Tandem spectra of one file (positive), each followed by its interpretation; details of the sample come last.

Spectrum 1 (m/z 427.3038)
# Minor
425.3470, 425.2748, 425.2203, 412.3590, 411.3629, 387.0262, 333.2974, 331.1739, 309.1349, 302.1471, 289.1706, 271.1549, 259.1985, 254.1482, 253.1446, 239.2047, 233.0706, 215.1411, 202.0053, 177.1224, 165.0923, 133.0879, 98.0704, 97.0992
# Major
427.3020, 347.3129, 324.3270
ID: Ion formula probably C22H44NaO6+. Another ion of the same compound would help confirm this. Retention time: 6.8 min.

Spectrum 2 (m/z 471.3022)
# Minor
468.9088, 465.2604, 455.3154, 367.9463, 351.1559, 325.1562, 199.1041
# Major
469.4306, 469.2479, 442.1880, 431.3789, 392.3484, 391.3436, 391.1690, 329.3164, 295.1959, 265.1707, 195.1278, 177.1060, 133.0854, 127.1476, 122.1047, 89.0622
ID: Ion formula probably C22H47O8S+. This scan alone may not settle the call. Some main peaks are unassigned, so the spectrum may be mixed. Retention time: 6.8 min.

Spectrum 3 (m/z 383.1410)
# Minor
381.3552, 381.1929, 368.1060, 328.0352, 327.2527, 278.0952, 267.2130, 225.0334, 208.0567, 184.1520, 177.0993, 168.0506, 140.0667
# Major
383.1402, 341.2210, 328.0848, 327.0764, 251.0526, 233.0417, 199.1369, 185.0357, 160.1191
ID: C22H24O4P+; most likely C22H23O4P as [M+H]+. No structure assigned. This scan alone may not settle the call. Retention time: 6.8 min.
Assigned peaks: 383.1402 precursor; 328.0848 C18H17O4P+•; 327.0764 C18H16O4P+ loss of C4H8; 185.0357 C8H10O3P+
Possible structures for C22H23O4P [M+H]+ (probability): (4-tert-butylphenyl) diphenyl phosphate, CC(C)(C)c1ccc(OP(=O)(Oc2ccccc2)Oc2ccccc2)cc1 (0.31); (2-tert-butylphenyl) diphenyl phosphate, CC(C)(C)c1ccccc1OP(=O)(Oc1ccccc1)Oc1ccccc1 (0.07); (3-tert-butylphenyl) diphenyl phosphate, CC(C)(C)c1cccc(OP(=O)(Oc2ccccc2)Oc2ccccc2)c1 (0.03); other (0.59)

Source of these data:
Sample origin: Homo sapiens
Instrument: maXis
Preparation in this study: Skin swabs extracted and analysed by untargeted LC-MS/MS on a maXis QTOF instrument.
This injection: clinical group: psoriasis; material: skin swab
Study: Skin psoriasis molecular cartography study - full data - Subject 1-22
